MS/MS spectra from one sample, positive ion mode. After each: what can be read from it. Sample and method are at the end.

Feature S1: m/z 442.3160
big peaks (above 50% of base peak)	117.0545 [C5H9O3+]
mid-size peaks (10-50%)	71.0854 [C5H11+]; 85.1010 [C6H13+]; 121.0647 [C8H9O+]; 247.2058 [C17H27O+]
small peaks (below 10%)	59.0490 [C3H7O+]; 87.0439 [C4H7O2+]; 118.0579; 165.0911 [C10H13O2+]; 291.2321 [C19H31O2+]
Result: [M+NH4]+ of C24H40O6; a weak lead is CCCCCCCCCc1ccc(OCCOCCOCCOCC(=O)OC)cc1 or something close to it. Class: Phenol ethers. (p = 0.52). It comes off at 20.4 min.
Structure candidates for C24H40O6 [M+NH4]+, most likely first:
- CCCCCCCCCc1ccc(OCCOCCOCCOCC(=O)OC)cc1 43%
- CCCCCCC(C)(C)c1ccc(OCCOCCOCCOCC(=O)OC)cc1 (in silico) 4%
- not listed 53%

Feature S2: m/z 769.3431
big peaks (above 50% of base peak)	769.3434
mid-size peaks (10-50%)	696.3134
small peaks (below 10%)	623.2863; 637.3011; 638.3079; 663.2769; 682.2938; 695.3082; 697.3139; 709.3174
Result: Losses from the precursor: C5H8O4 to 637.3011, C6H10O4 to 623.2863. No formula scored well. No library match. It comes off at 20.5 min.

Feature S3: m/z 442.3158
big peaks (above 50% of base peak)	117.0544 [C5H9O3+]
mid-size peaks (10-50%)	121.0645 [C8H9O+]; 165.0910 [C10H13O2+]
small peaks (below 10%)	59.0489 [C3H7O+]; 71.0853 [C5H11+]; 85.1009 [C6H13+]; 87.0438 [C4H7O2+]; 135.0802 [C9H11O+]; 149.0959 [C10H13O+]; 153.0904
Result: [M+NH4]+ of C24H40O6; a weak lead is CCCCCCCCCc1ccc(OCCOCCOCCOCC(=O)OC)cc1 or something close to it. Class: Phenol ethers. (p = 0.52). It comes off at 20.6 min.
Structure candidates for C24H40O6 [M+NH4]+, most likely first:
- CCCCCCCCCc1ccc(OCCOCCOCCOCC(=O)OC)cc1 43%
- CCCCCCC(C)(C)c1ccc(OCCOCCOCCOCC(=O)OC)cc1 (in silico) 4%
- not listed 53%

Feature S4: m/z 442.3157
big peaks (above 50% of base peak)	117.0544 [C5H9O3+]
mid-size peaks (10-50%)	121.0646 [C8H9O+]; 165.0908 [C10H13O2+]
small peaks (below 10%)	59.0489 [C3H7O+]; 71.0853 [C5H11+]; 85.1009 [C6H13+]; 87.0438 [C4H7O2+]; 135.0803 [C9H11O+]; 149.0959 [C10H13O+]; 163.1105
Result: [M+NH4]+ of C24H40O6; a weak lead is CCCCCCCCCc1ccc(OCCOCCOCCOCC(=O)OC)cc1 or something close to it. Class: Phenol ethers. (p = 0.52). It comes off at 20.6 min.
Structure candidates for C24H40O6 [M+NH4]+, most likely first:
- CCCCCCCCCc1ccc(OCCOCCOCCOCC(=O)OC)cc1 43%
- CCCCCCC(C)(C)c1ccc(OCCOCCOCCOCC(=O)OC)cc1 (in silico) 4%
- not listed 53%

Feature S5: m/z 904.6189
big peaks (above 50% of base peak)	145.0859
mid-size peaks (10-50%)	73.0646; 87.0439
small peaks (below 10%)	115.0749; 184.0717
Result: Small ions: 145.0859 C7H13O3+, 87.0439 C4H7O2+, 73.0646 C4H9O+. No formula scored well. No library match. It comes off at 20.6 min.

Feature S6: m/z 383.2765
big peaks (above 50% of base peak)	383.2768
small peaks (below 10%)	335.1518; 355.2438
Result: Ion formula probably C20H40NaO5+. This ion alone may not settle the call. It comes off at 20.7 min.

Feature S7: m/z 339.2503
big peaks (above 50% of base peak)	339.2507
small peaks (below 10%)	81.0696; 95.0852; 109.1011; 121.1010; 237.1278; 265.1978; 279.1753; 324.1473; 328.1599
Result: [M+Na]+ of C18H36O4; a weak lead is 9,10-Dihydroxystearic acid, CCCCCCCCC(O)C(O)CCCCCCCC(=O)O or something close to it. It comes off at 20.8 min.

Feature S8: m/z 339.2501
big peaks (above 50% of base peak)	339.2504 [C18H36NaO4+ (precursor)]
small peaks (below 10%)	93.0692 [C7H9+]; 107.0848 [C8H11+]; 145.1001 [C11H13+]; 157.1001
Result: Ion formula probably C18H36NaO4+. (p = 0.54). It comes off at 20.8 min.
Structure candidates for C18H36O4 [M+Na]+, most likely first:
- 9,10-Dihydroxystearic acid, CCCCCCCCC(O)C(O)CCCCCCCC(=O)O 36%
- not listed 64%

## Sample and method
Source given for the study: environmental samples
Acquired on: Q Exactive
Preparation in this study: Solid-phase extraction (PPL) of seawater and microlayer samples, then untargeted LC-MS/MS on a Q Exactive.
Extract: solid-phase extraction (PPL)
Material: dissolved organic matter
Setting: seaspray mesocosm
Project: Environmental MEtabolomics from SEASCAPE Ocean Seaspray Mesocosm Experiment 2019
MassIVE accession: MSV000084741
